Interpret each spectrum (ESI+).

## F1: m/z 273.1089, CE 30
141.0662:100[C6H9N2O2+] 273.1089:7[C11H17N2O6+ (precursor)]
Interpretation: Ion formula C11H17N2O6+; adduct and structure open. This scan alone may not settle the call. Observed at 8.5 min.

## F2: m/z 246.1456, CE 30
70.0653:17[C4H8N+] 71.0687:10 72.0810:55[C4H10N+] 130.0503:34[C5H8NO3+] 147.0768:100[C5H11N2O3+ loss of C5H9NO] 229.1190:8[C10H17N2O4+ loss of NH3] 246.1457:27[C10H20N3O4+ (precursor)]
Interpretation: Tentatively H-Val-Gln-OH, CC(C)C(N)C(=O)NC(CCC(N)=O)C(=O)O or a related isomer (C10H19N3O4, [M+H]+). Likely class: Carboxylic acids and derivatives. Observed at 8.6 min.
Structure candidates for C10H19N3O4 [M+H]+, most likely first: H-Val-Gln-OH, CC(C)C(N)C(=O)NC(CCC(N)=O)C(=O)O (0.65); other (0.35)

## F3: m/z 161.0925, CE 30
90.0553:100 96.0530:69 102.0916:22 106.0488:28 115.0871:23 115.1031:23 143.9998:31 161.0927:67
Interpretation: Tentatively alanyl-L-alanine, CC(N)C(=O)NC(C)C(=O)O or a related isomer (C6H12N2O3, [M+H]+). Observed at 8.5 min.

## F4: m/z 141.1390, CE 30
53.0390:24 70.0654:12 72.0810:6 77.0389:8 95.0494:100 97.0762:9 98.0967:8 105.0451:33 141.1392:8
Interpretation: Likely formula C8H16N2 ([M+H]+, ion C8H17N2+). Much of the strong signal is not assigned to this ion. The spectrum may be mixed. Observed at 8.6 min.

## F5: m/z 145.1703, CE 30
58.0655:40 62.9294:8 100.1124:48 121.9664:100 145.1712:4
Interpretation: Ion formula probably C8H21N2+. Much of the strong signal is not assigned to this ion. Observed at 8.6 min.

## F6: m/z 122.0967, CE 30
79.0546:1[C6H7+ loss of C2H5N] 94.0655:1[C6H8N+ loss of C2H4] 122.0967:100[C8H12N+ (precursor)]
Interpretation: Ion formula C8H12N+; adduct and structure open. This scan alone may not settle the call. Observed at 8.6 min.

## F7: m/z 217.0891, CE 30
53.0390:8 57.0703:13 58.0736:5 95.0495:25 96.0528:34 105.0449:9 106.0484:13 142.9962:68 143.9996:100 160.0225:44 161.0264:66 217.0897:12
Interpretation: Probably not a sample metabolite as such: magnesium adduct ion, MgC4H16N3O4Na+. Observed at 8.6 min.

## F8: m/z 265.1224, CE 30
72.0810:38[C4H10N+] 74.0239:13[C2H4NO2+] 75.0266:8[C3H7S+] 130.0502:13[C5H8NO3+] 149.0269:4[C5H9O3S+] 166.0537:100[C5H12NO3S+ loss of C5H9NO] 166.0859:7[C9H12NO2+ loss of CH9NO2S] 201.1240:31[C9H17N2O3+ loss of CH4OS] 265.1223:45[C10H21N2O4S+ (precursor)]
Interpretation: Tentatively CC(C)C(N)C(=O)NC(CC[S+](C)[O-])C(=O)O or a related isomer (C10H20N2O4S, [M+H]+). Observed at 8.5 min.
Structure candidates for C10H20N2O4S [M+H]+, most likely first: CC(C)C(N)C(=O)NC(CC[S+](C)[O-])C(=O)O (0.52); other (0.48)

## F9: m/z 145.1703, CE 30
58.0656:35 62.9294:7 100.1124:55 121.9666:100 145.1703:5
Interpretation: Likely formula C8H20N2 ([M+H]+, ion C8H21N2+). Much of the strong signal is not assigned to this ion. Observed at 8.5 min.

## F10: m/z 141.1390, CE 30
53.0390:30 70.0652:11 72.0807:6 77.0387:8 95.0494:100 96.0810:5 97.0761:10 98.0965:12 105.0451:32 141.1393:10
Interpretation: Likely formula C8H16N2 ([M+H]+, ion C8H17N2+). Much of the strong signal is not assigned to this ion. The spectrum may be mixed. Observed at 8.5 min.

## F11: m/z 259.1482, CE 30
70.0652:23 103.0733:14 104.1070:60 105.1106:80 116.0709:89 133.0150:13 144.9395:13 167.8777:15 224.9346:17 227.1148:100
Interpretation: Low-mass fragments fit 116.0709 C5H10NO2+, 104.1070 C5H14NO+, 70.0652 C4H8N+. No confident formula. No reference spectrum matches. Observed at 8.5 min.

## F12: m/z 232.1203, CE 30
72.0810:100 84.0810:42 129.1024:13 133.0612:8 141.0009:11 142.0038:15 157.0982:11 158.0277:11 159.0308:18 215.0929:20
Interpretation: Neutral losses: NH3 to 215.0929. Candidate ion formulas, none certain: C11H14N5O+ (score 0.84, explains 55%). The first would be C11H13N5O as [M+H]+. If C11H14N5O+: fragments: 215.0929 C11H11N4O+, 84.0810 C5H10N+, 72.0810 C4H10N+. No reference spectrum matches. Observed at 8.5 min.

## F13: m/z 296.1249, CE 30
70.0291:10[C3H4NO+] 85.0398:57[C3H5N2O+] 87.0555:59[C3H7N2O+] 107.0496:14[C7H7O+] 119.0495:5[C8H7O+] 123.0443:5[C7H7O2+] 136.0760:42[C8H10NO+] 146.0605:5[C9H8NO+] 147.0445:5[C9H7O2+] 165.0550:55[C9H9O3+] 182.0819:50[C9H12NO3+] 191.0825:19[C10H11N2O2+] 198.0552:14[C12H8NO2+ loss of CH10N2O3] 216.0661:92[C12H10NO3+ loss of CH8N2O2] 233.0920:17[C12H13N2O3+ loss of CH5NO2] 237.0874:72[C11H13N2O4+ loss of C2H5NO] 250.1192:28[C12H16N3O3+ loss of CH2O2] 261.0888:18 262.0722:100 278.1136:4[C13H16N3O4+ loss of H2O] 279.0984:50[C13H15N2O5+ loss of NH3] 296.1253:41[C13H18N3O5+ (precursor)]
Interpretation: Ion formula C13H18N3O5+; adduct and structure open. Likely class: Carboxylic acids and derivatives. Observed at 8.5 min.

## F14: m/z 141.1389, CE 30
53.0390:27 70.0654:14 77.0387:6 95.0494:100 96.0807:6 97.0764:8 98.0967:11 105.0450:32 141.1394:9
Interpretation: Likely formula C8H16N2 ([M+H]+, ion C8H17N2+). Much of the strong signal is not assigned to this ion. The spectrum may be mixed. Observed at 8.6 min.

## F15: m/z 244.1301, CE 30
70.0653:21[C4H8N+] 83.0607:17[C4H7N2+] 84.0446:19[C4H6NO+] 116.0710:55[C5H10NO2+] 129.0661:6[C5H9N2O2+] 181.0982:11[C9H13N2O2+ loss of CH5NO2] 209.0923:12[C10H13N2O3+ loss of H2O + NH3] 226.1194:100[C10H16N3O3+ loss of H2O] 227.1031:87[C10H15N2O4+ loss of NH3]
Interpretation: Tentatively glutaminylproline, NC(=O)CCC(N)C(=O)N1CCCC1C(=O)O or a related isomer (C10H17N3O4, [M+H]+). Likely class: Carboxylic acids and derivatives. Observed at 8.6 min.
Structure candidates for C10H17N3O4 [M+H]+, most likely first: glutaminylproline, NC(=O)CCC(N)C(=O)N1CCCC1C(=O)O (0.61); other (0.39)

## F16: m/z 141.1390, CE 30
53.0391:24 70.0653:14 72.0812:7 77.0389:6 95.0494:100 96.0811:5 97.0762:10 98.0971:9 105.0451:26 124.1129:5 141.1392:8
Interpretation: Likely formula C8H16N2 ([M+H]+, ion C8H17N2+). Much of the strong signal is not assigned to this ion. The spectrum may be mixed. Observed at 8.4 min.

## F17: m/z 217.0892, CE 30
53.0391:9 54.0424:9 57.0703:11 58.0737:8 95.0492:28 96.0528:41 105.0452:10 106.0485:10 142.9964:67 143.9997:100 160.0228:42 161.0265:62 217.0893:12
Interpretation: Probably not a sample metabolite as such: magnesium adduct ion, MgC4H16N3O4Na+. Observed at 8.6 min.

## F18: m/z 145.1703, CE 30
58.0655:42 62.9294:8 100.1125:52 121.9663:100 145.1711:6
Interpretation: Likely formula C8H20N2 ([M+H]+, ion C8H21N2+). Much of the strong signal is not assigned to this ion. Observed at 8.5 min.

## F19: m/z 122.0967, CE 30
79.0542:1[C6H7+ loss of C2H5N] 94.0658:1[C6H8N+ loss of C2H4] 122.0967:100[C8H12N+ (precursor)]
Interpretation: Likely formula C8H11N ([M+H]+, ion C8H12N+). This scan alone may not settle the call. Observed at 8.5 min.
Structure candidates for C8H11N [M+H]+, most likely first: 2,4,6-Trimethylpyridine, Cc1cc(C)nc(C)c1 (0.24); 2,4-Dimethylaniline, Cc1ccc(N)c(C)c1 (0.05); other (0.71)

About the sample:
Organism or sample type: Homo sapiens
Mass spectrometer: Thermo Q Exactive Plus Orbitrap
Study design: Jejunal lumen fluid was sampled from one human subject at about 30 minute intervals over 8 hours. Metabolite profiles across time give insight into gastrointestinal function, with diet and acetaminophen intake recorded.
Time: time point 16
Method: HILIC, positive mode
Material: jejunum lumen supernatant
Sample: factor: Time point 16
Study: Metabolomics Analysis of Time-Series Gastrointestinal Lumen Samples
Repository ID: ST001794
